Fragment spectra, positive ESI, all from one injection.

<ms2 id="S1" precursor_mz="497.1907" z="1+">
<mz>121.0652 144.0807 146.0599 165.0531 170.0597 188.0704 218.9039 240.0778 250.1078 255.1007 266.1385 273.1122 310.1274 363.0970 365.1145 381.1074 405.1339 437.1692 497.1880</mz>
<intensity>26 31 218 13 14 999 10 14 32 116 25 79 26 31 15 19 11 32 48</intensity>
<ann>"" "" "C9H8NO+" "" "" "C11H10NO2+" "" "" "" "C16H15O3+" "" "C16H17O4+" "" "" "" "" "" "" "C26H29N2O8+ precursor"</ann>
</ms2>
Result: Ion formula probably C26H29N2O8+. A better scan would help confirm this. It comes off at 5.7 min.

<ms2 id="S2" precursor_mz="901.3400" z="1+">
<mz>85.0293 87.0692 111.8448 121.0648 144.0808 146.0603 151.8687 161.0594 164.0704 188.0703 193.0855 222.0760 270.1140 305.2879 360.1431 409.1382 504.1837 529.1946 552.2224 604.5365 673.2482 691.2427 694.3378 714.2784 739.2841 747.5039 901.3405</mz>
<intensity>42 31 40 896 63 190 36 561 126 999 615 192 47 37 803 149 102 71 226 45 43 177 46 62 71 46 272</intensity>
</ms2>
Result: Fragments with one fitting formula: 144.0808 C10H10N+, 121.0648 C8H9O+. It comes off at 5.3 min.

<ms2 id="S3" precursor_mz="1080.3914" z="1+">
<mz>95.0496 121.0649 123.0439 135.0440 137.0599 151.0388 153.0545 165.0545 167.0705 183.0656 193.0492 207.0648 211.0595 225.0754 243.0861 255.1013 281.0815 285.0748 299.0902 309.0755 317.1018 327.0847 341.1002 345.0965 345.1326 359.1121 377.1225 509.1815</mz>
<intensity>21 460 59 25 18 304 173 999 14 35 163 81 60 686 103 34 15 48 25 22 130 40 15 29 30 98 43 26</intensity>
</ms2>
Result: Fragments with one fitting formula: 153.0545 C8H9O3+, 123.0439 C7H7O2+, 121.0649 C8H9O+. It comes off at 5.6 min.

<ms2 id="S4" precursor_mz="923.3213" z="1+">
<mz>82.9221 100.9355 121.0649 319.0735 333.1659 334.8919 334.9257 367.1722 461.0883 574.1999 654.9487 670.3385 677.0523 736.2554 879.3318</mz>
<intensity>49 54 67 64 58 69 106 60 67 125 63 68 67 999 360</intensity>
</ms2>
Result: Mass differences fit CO2 to 879.3318. Fragments with one fitting formula: 121.0649 C8H9O+. It comes off at 5.4 min.

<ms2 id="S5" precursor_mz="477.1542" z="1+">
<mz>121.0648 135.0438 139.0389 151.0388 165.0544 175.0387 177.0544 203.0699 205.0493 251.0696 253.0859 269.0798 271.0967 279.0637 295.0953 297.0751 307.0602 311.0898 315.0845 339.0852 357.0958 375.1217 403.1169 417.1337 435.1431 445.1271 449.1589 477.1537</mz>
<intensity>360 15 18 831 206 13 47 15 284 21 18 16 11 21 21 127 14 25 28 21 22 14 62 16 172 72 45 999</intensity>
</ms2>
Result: Mass differences fit C2H2O to 435.1431. Formula candidates: C27H25O8+ 0.87. Under C27H25O8+: main product ions: 449.1589 C26H25O7+, 445.1271 C26H21O7+, 435.1431 C25H23O7+, 403.1169 C24H19O6+, 297.0751 C17H13O5+, 205.0493 C11H9O4+, 177.0544 C10H9O3+, 165.0544 C9H9O3+, 151.0388 C8H7O3+, 121.0648 C8H9O+. It comes off at 5.6 min.

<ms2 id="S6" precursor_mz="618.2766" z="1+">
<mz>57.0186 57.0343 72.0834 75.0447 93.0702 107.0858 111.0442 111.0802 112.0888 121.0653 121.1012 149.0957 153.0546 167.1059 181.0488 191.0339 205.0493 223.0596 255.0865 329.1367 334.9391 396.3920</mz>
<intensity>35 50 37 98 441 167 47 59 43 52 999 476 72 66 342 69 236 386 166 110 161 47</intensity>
<ann>"" "C3H5O+" "" "C3H7O2+" "C7H9+" "C8H11+" "C6H7O2+" "C7H11O+" "" "C8H9O+" "C9H13+" "C10H13O+" "C8H9O3+" "C10H15O2+" "C9H9O4+" "C10H7O4+" "C11H9O4+" "C11H11O5+" "C12H15O6+" "" "" ""</ann>
</ms2>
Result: C28H44NO14+; most likely C28H40O14 as [M+NH4]+. No structure assigned. Another ion of the same compound would help confirm this. It comes off at 5.8 min.

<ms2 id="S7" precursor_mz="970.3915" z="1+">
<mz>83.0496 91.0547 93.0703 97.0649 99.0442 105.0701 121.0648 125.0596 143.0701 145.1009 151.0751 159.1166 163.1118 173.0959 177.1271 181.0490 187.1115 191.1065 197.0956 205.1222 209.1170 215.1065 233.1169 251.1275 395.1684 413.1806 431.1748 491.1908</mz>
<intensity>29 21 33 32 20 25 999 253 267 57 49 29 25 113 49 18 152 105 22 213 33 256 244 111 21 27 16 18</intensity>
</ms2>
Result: Fragments with one fitting formula: 145.1009 C11H13+, 143.0701 C7H11O3+, 125.0596 C7H9O2+, 121.0648 C8H9O+. It comes off at 5.7 min.

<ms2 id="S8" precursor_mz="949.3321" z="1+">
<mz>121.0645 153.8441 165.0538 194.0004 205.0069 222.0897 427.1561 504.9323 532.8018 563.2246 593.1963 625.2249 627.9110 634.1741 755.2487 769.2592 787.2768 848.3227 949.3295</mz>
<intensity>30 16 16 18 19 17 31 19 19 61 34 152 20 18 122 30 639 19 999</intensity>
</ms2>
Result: Mass differences fit C6H10O5 to 787.2768, C12H20O10 to 625.2249. It comes off at 5.5 min.

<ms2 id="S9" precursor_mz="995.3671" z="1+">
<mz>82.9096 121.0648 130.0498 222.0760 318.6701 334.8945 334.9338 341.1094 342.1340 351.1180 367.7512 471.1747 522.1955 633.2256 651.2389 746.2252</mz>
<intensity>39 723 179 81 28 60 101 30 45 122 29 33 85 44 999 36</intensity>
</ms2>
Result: Fragments with one fitting formula: 130.0498 C5H8NO3+, 121.0648 C8H9O+. It comes off at 5.7 min.

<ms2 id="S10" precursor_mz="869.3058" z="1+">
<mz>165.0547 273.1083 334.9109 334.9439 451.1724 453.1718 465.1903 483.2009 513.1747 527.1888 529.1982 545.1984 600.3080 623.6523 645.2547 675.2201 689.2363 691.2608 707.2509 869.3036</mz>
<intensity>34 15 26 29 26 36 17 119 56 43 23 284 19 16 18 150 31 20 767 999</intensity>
<ann>"C9H9O3+" "" "" "" "" "C20H30NaO10+" "" "C27H31O8+" "C27H29O10+" "" "" "C26H34NaO11+" "" "" "" "" "" "" "C32H44NaO16+" "C38H54NaO21+ precursor"</ann>
</ms2>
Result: Ion formula probably C38H54NaO21+. It comes off at 5.3 min.

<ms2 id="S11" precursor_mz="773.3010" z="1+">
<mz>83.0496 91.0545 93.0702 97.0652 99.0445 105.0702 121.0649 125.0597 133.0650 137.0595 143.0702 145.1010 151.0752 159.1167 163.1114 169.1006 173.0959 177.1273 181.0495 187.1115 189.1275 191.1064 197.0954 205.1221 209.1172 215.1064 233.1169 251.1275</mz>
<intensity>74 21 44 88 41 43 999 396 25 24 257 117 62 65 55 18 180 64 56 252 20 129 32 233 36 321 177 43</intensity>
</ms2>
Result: Fragments with one fitting formula: 163.1114 C11H15O+, 159.1167 C12H15+, 145.1010 C11H13+, 143.0702 C7H11O3+, 125.0597 C7H9O2+, 121.0649 C8H9O+, 97.0652 C6H9O+, 83.0496 C5H7O+. It comes off at 5.6 min.

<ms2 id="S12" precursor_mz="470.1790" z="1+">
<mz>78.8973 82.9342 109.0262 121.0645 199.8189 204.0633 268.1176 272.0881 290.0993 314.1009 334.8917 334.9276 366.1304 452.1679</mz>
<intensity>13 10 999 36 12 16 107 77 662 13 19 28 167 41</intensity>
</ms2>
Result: Formula candidates: C23H29NNaO8+ 0.63. Top candidate: [M+Na]+ of C23H29NO8. Under C23H29NNaO8+: main product ions: 452.1679 C23H27NNaO7+, 366.1304 C19H21NNaO5+, 290.0993 C13H17NNaO5+, 272.0881 C13H15NNaO4+, 268.1176 C13H18NO5+, 109.0262 C4H6NaO2+. It comes off at 5.7 min.

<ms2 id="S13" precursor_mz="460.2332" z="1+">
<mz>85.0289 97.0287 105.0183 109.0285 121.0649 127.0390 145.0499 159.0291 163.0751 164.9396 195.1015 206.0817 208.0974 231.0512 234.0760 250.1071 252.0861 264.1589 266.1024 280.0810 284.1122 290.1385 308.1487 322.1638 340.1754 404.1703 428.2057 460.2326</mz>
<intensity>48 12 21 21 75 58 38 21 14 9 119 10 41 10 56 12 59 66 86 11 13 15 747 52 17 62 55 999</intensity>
<ann>"C4H5O2+" "" "" "" "C8H9O+" "C6H7O3+" "C6H9O4+" "" "" "" "C11H15O3+" "" "C11H14NO3+" "" "C12H12NO4+" "" "C12H14NO5+" "C15H22NO3+" "C13H16NO5+" "" "" "" "C16H22NO5+" "C17H24NO5+" "" "C21H26NO7+ loss of C4H8" "C24H30NO6+ loss of CH4O" "C25H34NO7+ precursor"</ann>
</ms2>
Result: Ion formula probably C25H34NO7+. It comes off at 5.5 min.

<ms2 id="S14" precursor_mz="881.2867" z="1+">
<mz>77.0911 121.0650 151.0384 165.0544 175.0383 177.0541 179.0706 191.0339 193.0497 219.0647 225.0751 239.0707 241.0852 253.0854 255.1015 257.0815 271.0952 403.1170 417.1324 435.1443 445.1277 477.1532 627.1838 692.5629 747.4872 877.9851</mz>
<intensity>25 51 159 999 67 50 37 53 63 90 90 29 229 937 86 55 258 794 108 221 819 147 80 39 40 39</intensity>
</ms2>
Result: Fragments with one fitting formula: 151.0384 C8H7O3+, 121.0650 C8H9O+. It comes off at 5.7 min.

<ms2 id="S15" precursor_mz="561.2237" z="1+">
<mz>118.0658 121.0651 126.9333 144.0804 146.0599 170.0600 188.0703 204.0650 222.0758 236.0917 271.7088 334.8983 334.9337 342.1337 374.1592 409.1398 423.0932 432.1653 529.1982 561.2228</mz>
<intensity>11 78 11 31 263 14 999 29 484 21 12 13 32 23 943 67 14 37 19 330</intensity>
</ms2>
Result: Fragments with one fitting formula: 121.0651 C8H9O+. Formula candidates: C31H33N2O8+ 0.19. It comes off at 5.7 min.

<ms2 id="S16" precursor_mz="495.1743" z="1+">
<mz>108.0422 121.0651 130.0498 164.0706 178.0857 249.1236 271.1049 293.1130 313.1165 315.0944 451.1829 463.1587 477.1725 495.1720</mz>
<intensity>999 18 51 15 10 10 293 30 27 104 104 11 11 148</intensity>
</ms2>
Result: Fragments with one fitting formula: 130.0498 C5H8NO3+. Formula candidates: C24H28N2NaO8+ 0.08. It comes off at 5.8 min.

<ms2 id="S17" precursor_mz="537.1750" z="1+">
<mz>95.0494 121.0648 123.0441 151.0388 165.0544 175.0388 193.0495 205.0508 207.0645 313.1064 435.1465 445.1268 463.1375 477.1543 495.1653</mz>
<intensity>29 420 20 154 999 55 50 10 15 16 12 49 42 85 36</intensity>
<ann>"" "C8H9O+" "" "C8H7O3+" "C9H9O3+" "C10H7O3+" "C10H9O4+" "" "" "" "" "C26H21O7+ loss of C3H8O3" "C26H23O8+ loss of C3H6O2" "C27H25O8+ loss of C2H4O2" ""</ann>
</ms2>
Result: Ion formula probably C29H29O10+. It comes off at 5.6 min.

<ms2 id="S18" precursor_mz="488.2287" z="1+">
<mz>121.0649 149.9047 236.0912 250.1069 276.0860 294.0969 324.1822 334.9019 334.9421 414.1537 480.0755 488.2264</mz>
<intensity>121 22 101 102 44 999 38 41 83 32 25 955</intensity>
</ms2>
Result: Fragments with one fitting formula: 121.0649 C8H9O+. Formula candidates: C26H34NO8+ 0.43. It comes off at 5.8 min.

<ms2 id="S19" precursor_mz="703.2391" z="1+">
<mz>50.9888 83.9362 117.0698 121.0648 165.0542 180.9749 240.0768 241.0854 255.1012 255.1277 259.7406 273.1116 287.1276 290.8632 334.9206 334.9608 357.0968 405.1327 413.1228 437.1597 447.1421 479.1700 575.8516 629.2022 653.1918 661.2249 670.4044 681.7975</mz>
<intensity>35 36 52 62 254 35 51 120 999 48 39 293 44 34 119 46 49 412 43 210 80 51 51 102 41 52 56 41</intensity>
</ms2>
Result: Fragments with one fitting formula: 121.0648 C8H9O+, 117.0698 C9H9+. It comes off at 5.7 min.

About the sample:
Species: Fraxinus pennsylvanica
MS platform: Orbitrap Fusion
Sample metadata: setting: botanical garden, adult live plants; material: stem
Project: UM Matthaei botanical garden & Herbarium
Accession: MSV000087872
